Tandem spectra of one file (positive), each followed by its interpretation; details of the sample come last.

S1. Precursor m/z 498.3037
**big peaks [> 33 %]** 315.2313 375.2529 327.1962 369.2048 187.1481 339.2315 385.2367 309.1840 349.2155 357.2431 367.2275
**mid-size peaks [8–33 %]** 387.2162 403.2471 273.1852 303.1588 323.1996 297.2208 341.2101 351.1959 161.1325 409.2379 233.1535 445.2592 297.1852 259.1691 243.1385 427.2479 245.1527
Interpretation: Ion C26H44NO8+, likely [M+NH4]+ of C26H40O8; structure open. (p = 0.85). It comes off at 4.4 min.
Fragment ions: 161.1325 C12H17+ | 187.1481 C14H19+ | 233.1535 C15H21O2+ | 243.1385 C16H19O2+ | 245.1527 C16H21O2+ | 259.1691 C17H23O2+ | 273.1852 C18H25O2+ | 315.2313 C21H31O2+ | 339.2315 C23H31O2+ | 349.2155 C24H29O2+ | 351.1959 C23H27O3+ | 357.2431 C23H33O3+ | 367.2275 C24H31O3+ | 369.2048 C23H29O4+ | 375.2529 C23H35O4+ | 385.2367 C24H33O4+ | 387.2162 C23H31O5+ | 403.2471 C24H35O5+ | 409.2379 C26H33O4+ | 427.2479 C26H35O5+ | 445.2592 C26H37O6+

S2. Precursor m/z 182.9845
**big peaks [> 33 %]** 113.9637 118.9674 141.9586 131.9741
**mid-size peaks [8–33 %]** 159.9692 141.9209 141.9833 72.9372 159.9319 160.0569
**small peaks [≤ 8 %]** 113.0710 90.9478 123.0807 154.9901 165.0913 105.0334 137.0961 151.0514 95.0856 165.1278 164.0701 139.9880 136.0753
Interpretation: Likely inorganic or metal-containing ion. (p = 0.80). It comes off at 4.4 min.

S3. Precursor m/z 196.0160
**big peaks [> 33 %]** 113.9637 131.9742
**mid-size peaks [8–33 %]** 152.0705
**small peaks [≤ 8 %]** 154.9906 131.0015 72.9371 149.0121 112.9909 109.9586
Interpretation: Probably not a sample metabolite as such: iron adduct ion, FeC6H10N3O+. (p = 0.86). It comes off at 4.4 min.

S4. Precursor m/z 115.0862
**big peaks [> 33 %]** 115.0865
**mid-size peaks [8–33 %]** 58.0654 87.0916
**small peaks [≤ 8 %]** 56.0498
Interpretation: Tentatively 1,3-Dimethyl-2-imidazolidinone, CN1CCN(C)C1=O (C5H10N2O, [M+H]+). (p = 0.68). It comes off at 4.5 min.
Fragment ions: 56.0498 C3H6N+ | 58.0654 C3H8N+ | 87.0916 C4H11N2+ | 115.0865 C5H11N2O+ precursor
Candidates for C5H10N2O [M+H]+, with the chance of each: 0.68 1,3-Dimethyl-2-imidazolidinone, CN1CCN(C)C1=O | 0.07 1-methylpiperazin-2-one, CN1CCNCC1=O | 0.25 other

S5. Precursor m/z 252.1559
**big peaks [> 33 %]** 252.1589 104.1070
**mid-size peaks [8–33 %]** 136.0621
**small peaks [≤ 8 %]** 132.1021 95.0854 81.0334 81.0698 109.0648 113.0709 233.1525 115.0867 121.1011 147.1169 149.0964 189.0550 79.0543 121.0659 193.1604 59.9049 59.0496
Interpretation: Low-mass fragments fit 132.1021 C6H14NO2+, 115.0867 C5H11N2O+, 104.1070 C5H14NO+, 95.0854 C7H11+, 81.0698 C6H9+, 59.0496 C3H7O+. Often a marker: 104.1070 (choline); isomers are possible. It comes off at 4.5 min.

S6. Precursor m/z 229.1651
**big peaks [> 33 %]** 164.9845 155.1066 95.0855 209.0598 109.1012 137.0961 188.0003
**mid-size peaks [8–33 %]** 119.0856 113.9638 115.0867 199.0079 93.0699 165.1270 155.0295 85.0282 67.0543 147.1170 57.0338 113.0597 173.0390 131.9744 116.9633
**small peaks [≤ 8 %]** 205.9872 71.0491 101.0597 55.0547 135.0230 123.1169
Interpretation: The ion is C10H21N4O2+. This scan alone may not settle the call. (p = 0.97). It comes off at 4.5 min.
Fragment ions: 55.0547 C4H7+ | 57.0338 C3H5O+ | 67.0543 C5H7+ | 71.0491 C4H7O+ | 85.0282 C4H5O2+ | 93.0699 C7H9+ | 95.0855 C7H11+ | 101.0597 C5H9O2+ | 109.1012 C8H13+ | 113.0597 C6H9O2+ | 115.0867 C5H11N2O+
Candidates for C5H10N2O [2M+H]+, with the chance of each: 0.15 N-Nitrosopiperidine (NPIP), O=NN1CCCCC1 | 0.06 1,3-Dimethyl-2-imidazolidinone, CN1CCN(C)C1=O | 0.79 other

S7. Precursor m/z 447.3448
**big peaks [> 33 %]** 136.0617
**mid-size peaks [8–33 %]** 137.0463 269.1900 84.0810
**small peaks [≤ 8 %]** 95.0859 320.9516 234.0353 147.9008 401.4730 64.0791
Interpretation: Low-mass fragments fit 136.0617 C5H6N5+, 95.0859 C7H11+, 84.0810 C5H10N+. Often a marker: 136.0617 (protonated adenine); isomers are possible. It comes off at 4.6 min.

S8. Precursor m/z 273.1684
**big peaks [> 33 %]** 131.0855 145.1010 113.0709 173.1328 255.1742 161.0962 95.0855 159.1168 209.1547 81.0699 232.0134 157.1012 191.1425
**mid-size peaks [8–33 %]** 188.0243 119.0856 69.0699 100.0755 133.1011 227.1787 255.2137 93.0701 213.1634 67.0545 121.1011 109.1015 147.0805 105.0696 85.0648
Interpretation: Ion formula probably C14H25O5+. (p = 0.53). It comes off at 4.6 min.
Fragment ions: 67.0545 C5H7+ | 69.0699 C5H9+ | 81.0699 C6H9+ | 85.0648 C5H9O+ | 93.0701 C7H9+ | 95.0855 C7H11+ | 105.0696 C8H9+ | 109.1015 C8H13+ | 119.0856 C9H11+ | 121.1011 C9H13+ | 131.0855 C10H11+ | 133.1011 C10H13+ | 145.1010 C11H13+ | 147.0805 C10H11O+ | 157.1012 C12H13+ | 159.1168 C12H15+ | 161.0962 C11H13O+ | 173.1328 C13H17+ | 191.1425 C13H19O+

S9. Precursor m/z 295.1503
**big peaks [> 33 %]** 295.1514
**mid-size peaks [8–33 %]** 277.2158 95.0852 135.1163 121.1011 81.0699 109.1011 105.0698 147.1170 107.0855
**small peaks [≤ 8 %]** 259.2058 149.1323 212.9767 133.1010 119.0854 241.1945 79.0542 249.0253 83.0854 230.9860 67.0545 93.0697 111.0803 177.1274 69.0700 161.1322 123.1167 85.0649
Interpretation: Ion C14H24NaO5+, likely [M+Na]+ of C14H24O5; structure open. This ion alone may not settle the call. (p = 0.73). It comes off at 4.6 min.
Fragment ions: 67.0545 C5H7+ | 69.0700 C5H9+ | 79.0542 C6H7+ | 81.0699 C6H9+ | 83.0854 C6H11+ | 85.0649 C5H9O+ | 93.0697 C7H9+ | 95.0852 C7H11+ | 105.0698 C8H9+ | 107.0855 C8H11+ | 109.1011 C8H13+ | 111.0803 C7H11O+ | 119.0854 C9H11+ | 121.1011 C9H13+ | 123.1167 C9H15+ | 133.1010 C10H13+ | 135.1163 C10H15+ | 147.1170 C11H15+ | 149.1323 C11H17+ | 161.1322 C12H17+ | 177.1274 C12H17O+ | 295.1514 C14H24NaO5+ precursor

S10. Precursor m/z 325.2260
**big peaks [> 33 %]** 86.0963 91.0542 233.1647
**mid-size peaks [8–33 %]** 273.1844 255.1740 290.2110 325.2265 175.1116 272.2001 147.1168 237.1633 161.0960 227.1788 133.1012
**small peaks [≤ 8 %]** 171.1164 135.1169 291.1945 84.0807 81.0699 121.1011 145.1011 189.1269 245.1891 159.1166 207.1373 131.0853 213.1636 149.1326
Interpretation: [M]+ of C21H29N2O, probably Denatonium, CC[N+](CC)(CC(=O)Nc1c(C)cccc1C)Cc1ccccc1. (p = 0.83). It comes off at 4.6 min.
Fragment ions: 81.0699 C6H9+ | 84.0807 C5H10N+ | 86.0963 C5H12N+ | 91.0542 C7H7+ benzyl/tropylium | 121.1011 C9H13+ | 131.0853 C10H11+ | 133.1012 C10H13+ | 135.1169 C10H15+ | 145.1011 C11H13+ | 147.1168 C11H15+ | 149.1326 C11H17+ | 159.1166 C12H15+ | 161.0960 C11H13O+ | 171.1164 C13H15+ | 175.1116 C12H15O+ | 189.1269 C13H17O+ | 213.1636 C16H21+ | 227.1788 C17H23+ | 233.1647 C14H21N2O+ | 237.1633 C18H21+ | 245.1891 C17H25O+ | 255.1740 C18H23O+ | 272.2001 C18H26NO+ | 325.2265 C21H29N2O+ precursor
Candidates for C21H29N2O [M]+, with the chance of each: 0.83 Denatonium, CC[N+](CC)(CC(=O)Nc1c(C)cccc1C)Cc1ccccc1 | 0.17 other

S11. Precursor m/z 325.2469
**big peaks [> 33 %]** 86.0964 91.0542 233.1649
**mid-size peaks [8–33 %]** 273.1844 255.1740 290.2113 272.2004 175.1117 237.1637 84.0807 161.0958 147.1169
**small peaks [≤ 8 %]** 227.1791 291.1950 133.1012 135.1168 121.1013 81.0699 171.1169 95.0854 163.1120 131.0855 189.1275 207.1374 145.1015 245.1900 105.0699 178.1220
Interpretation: Ranked ion formulas (unconfirmed): C18H33N2O3+ (70% of fragment height). Neutral losses: H2O + NH3 to 290.2113. Low-mass fragments fit 147.1169 C11H15+, 135.1168 C10H15+, 133.1012 C10H13+, 121.1013 C9H13+, 95.0854 C7H11+, 91.0542 C7H7+, 86.0964 C5H12N+, 84.0807 C5H10N+, 81.0699 C6H9+. Often a marker: 91.0542 (benzyl or tropylium), 86.0964 (leucine or isoleucine immonium); isomers are possible. It comes off at 4.6 min.

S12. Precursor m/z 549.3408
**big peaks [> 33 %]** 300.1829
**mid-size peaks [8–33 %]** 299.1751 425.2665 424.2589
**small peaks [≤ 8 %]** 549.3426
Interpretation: Ion C32H45N4O4+, likely [M+H]+ of C32H44N4O4; structure open. Likely class: Tetrapyrroles and derivatives. This scan alone may not settle the call. (p = 0.88). It comes off at 4.6 min.
Fragment ions: 299.1751 C18H23N2O2+ | 300.1829 C18H24N2O2+• | 424.2589 C25H34N3O3+ | 425.2665 C25H35N3O3+• | 549.3426 C32H45N4O4+ precursor

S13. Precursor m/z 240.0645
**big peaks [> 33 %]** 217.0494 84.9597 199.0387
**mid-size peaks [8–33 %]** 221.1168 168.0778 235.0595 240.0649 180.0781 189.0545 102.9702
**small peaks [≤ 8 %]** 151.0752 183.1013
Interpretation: Probably not a sample metabolite as such: calcium adduct ion, CaC8H14N3O3+. (p = 0.84). It comes off at 4.6 min.

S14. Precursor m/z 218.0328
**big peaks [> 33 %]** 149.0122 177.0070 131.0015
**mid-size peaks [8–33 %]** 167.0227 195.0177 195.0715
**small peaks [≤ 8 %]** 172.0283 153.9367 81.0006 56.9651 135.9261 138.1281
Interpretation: Likely metal adduct ion. (p = 0.84). It comes off at 4.6 min.

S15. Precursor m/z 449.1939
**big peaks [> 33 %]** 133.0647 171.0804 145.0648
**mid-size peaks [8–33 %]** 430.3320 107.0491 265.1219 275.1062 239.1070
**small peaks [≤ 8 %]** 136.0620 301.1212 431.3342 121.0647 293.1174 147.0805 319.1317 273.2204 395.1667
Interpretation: Ion C27H29O6+, likely [M+H]+ of C27H28O6; structure open. (p = 0.88). It comes off at 4.6 min.
Fragment ions: 107.0491 C7H7O+ | 121.0647 C8H9O+ | 133.0647 C9H9O+ | 145.0648 C10H9O+ | 147.0805 C10H11O+ | 171.0804 C12H11O+ | 239.1070 C16H15O2+ | 265.1219 C18H17O2+ | 275.1062 C19H15O2+ | 293.1174 C19H17O3+ | 301.1212 C21H17O2+

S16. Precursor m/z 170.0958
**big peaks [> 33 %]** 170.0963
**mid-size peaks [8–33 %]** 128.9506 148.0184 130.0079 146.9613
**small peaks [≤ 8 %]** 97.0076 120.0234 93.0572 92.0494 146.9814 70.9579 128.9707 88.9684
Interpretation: Ion formula probably C12H12N+. It comes off at 4.6 min.

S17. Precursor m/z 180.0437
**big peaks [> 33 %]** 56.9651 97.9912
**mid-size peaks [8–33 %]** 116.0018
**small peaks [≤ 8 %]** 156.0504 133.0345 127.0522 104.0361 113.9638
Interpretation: Probably not a sample metabolite as such: calcium adduct ion, CaC6H10N3O+. (p = 0.94). It comes off at 4.7 min.

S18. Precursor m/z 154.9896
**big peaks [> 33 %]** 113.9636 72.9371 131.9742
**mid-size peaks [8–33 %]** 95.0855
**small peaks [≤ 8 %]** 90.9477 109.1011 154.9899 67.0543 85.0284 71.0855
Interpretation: Likely inorganic or metal-containing ion. (p = 0.80). It comes off at 4.7 min.

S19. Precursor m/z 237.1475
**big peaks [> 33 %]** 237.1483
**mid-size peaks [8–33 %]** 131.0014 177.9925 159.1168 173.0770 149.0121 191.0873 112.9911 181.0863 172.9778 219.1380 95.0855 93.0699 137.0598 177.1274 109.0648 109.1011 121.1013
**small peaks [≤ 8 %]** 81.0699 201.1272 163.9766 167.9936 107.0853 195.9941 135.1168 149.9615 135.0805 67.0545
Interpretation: Ion formula probably C14H21O3+. (p = 0.53). It comes off at 4.7 min.
Fragment ions: 67.0545 C5H7+ | 81.0699 C6H9+ | 93.0699 C7H9+ | 95.0855 C7H11+ | 107.0853 C8H11+ | 109.0648 C7H9O+ | 109.1011 C8H13+ | 121.1013 C9H13+ | 135.0805 C9H11O+ | 135.1168 C10H15+ | 137.0598 C8H9O2+ | 159.1168 C12H15+ | 177.1274 C12H17O+ | 181.0863 C10H13O3+ | 201.1272 C14H17O+ | 219.1380 C14H19O2+ | 237.1483 C14H21O3+ precursor

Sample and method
Sample origin: Gorilla gorilla
Acquired on: Q Exactive
Sample metadata: extract: 50% methanol; method: LC-MS/MS, Q Exactive, DDA; material: feces
Dataset: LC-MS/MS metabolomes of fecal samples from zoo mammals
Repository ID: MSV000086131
